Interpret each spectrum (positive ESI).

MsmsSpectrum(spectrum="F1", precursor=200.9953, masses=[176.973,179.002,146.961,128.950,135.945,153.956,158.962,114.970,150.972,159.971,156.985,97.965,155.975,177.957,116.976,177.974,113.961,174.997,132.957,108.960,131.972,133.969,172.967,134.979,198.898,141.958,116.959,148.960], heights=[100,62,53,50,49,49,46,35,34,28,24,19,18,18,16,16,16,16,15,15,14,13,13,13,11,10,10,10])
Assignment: Reads as inorganic or metal-containing ion. It comes off at 145 s.

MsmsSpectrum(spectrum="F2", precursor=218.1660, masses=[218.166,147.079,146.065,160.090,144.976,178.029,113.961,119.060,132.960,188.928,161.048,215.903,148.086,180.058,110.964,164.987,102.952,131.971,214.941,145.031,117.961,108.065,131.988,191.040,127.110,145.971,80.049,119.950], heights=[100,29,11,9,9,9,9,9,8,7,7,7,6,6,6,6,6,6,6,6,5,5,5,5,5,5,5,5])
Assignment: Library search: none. No formula scored well. It comes off at 156 s.

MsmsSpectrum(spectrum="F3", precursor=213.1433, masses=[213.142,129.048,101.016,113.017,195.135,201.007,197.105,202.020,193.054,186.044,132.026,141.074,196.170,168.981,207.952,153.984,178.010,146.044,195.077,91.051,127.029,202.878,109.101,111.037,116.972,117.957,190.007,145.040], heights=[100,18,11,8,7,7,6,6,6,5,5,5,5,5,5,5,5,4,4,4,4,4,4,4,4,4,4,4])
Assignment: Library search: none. No formula scored well. It comes off at 161 s.

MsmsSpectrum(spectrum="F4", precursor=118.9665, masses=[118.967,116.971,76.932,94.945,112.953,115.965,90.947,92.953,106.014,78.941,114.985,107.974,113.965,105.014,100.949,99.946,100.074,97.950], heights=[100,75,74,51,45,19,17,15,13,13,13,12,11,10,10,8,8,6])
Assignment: Reads as inorganic or metal-containing ion. It comes off at 143 s.

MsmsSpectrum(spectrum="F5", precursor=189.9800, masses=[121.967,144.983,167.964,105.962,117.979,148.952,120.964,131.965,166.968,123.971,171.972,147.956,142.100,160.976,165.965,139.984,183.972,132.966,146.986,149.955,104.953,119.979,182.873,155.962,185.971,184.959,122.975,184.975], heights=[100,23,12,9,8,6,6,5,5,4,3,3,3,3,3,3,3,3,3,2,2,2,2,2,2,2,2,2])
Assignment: Reads as inorganic or metal-containing ion. It comes off at 144 s.

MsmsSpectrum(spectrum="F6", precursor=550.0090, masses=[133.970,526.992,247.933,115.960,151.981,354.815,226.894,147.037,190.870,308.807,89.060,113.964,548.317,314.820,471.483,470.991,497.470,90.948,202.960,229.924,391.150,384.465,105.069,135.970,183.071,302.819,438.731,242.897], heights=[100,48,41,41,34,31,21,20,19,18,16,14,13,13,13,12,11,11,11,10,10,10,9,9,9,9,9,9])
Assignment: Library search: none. No formula scored well. It comes off at 162 s.

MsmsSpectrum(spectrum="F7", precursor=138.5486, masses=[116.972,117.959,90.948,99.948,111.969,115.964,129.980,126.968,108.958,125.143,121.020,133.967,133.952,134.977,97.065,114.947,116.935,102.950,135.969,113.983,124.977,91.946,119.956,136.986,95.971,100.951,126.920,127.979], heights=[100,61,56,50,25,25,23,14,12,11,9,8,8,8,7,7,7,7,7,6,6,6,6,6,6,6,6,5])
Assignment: Reads as inorganic or metal-containing ion. It comes off at 157 s.

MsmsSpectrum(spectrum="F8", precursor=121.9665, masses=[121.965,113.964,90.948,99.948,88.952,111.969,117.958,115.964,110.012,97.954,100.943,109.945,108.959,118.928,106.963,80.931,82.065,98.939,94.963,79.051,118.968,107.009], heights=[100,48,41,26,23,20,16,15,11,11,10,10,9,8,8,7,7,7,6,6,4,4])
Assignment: Reads as inorganic or metal-containing ion. It comes off at 140 s.

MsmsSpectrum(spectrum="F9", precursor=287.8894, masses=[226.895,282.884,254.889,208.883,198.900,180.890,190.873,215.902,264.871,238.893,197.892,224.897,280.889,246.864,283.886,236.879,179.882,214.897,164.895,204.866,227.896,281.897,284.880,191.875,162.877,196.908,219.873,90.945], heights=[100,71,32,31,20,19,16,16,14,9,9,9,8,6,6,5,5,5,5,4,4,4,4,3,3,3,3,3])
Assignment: Reads as inorganic or metal-containing ion. It comes off at 138 s.

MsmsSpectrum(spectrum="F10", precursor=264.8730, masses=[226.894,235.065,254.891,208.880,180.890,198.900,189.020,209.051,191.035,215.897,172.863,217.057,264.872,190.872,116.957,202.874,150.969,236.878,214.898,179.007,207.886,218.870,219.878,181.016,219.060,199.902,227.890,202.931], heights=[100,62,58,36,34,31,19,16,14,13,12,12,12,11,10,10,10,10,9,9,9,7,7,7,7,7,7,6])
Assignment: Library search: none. No formula scored well. Neutral losses: C2H2O3 to 190.872. It comes off at 123 s.

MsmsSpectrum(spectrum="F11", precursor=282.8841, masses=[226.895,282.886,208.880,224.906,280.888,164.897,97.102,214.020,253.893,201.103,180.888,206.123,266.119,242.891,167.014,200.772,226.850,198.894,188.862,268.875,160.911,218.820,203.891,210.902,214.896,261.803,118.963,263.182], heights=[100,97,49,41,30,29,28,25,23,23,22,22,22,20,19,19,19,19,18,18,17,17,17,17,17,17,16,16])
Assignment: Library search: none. No formula scored well. It comes off at 136 s.

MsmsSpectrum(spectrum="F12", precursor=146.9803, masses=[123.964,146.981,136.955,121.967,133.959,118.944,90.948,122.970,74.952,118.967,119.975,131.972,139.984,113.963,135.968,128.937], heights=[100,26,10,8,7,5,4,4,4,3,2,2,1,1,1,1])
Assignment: Reads as inorganic or metal-containing ion. It comes off at 143 s.

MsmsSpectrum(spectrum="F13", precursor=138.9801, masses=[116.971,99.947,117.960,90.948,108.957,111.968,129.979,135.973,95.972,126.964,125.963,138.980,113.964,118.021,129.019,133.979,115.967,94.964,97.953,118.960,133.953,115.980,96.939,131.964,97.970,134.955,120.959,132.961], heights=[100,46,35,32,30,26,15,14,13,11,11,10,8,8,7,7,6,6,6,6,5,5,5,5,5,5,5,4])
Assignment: Reads as inorganic or metal-containing ion. It comes off at 159 s.

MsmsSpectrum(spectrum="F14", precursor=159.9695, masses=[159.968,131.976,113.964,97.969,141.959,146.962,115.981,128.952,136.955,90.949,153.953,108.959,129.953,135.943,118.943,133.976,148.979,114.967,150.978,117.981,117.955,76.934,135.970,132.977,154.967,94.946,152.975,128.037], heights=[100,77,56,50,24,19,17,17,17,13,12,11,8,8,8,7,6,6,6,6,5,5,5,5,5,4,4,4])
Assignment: Reads as inorganic or metal-containing ion. It comes off at 164 s.

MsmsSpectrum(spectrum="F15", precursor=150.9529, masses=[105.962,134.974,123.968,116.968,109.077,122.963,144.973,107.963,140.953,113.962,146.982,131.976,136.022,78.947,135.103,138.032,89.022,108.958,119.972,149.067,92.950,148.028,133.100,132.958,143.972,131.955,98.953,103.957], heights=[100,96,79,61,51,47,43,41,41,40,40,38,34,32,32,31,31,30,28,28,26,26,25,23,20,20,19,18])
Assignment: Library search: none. No formula scored well. It comes off at 162 s.

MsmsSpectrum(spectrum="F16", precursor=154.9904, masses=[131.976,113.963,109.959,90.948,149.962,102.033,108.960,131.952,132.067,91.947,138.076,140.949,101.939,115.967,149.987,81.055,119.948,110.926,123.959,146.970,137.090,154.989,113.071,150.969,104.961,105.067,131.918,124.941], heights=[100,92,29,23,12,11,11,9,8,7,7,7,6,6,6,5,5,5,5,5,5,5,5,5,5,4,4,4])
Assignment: Reads as inorganic or metal-containing ion. It comes off at 147 s.

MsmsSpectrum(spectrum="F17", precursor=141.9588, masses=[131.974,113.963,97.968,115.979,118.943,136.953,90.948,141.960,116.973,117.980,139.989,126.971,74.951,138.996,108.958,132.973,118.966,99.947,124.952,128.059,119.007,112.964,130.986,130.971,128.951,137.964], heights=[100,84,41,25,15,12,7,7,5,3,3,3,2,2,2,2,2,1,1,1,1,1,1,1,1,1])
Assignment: Reads as inorganic or metal-containing ion. It comes off at 165 s.

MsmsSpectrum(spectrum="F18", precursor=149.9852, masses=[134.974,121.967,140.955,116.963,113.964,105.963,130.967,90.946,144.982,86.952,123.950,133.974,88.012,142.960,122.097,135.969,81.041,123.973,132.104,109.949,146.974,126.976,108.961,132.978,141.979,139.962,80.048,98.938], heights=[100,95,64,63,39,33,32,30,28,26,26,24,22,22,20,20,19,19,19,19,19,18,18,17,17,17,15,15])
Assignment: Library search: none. No formula scored well. Neutral losses: 2 H2O to 113.964. It comes off at 151 s.

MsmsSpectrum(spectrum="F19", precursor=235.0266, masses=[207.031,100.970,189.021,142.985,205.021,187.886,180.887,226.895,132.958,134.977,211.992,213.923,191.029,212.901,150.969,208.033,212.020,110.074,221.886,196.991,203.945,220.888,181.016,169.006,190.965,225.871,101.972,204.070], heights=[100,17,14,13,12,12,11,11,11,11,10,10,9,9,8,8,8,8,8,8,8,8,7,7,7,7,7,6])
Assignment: Likely formula C11H7ClN2O2 ([M+H]+, ion C11H8ClN2O2+). It comes off at 155 s.
Annotated peaks: m/z 169.006 C8H6ClO2+; m/z 181.016 C8H6ClN2O+; m/z 189.021 C10H6ClN2+; m/z 207.031 C10H8ClN2O+

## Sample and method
MS platform: maXis
This injection: run type: blank
Dataset: AMG 500 09202016
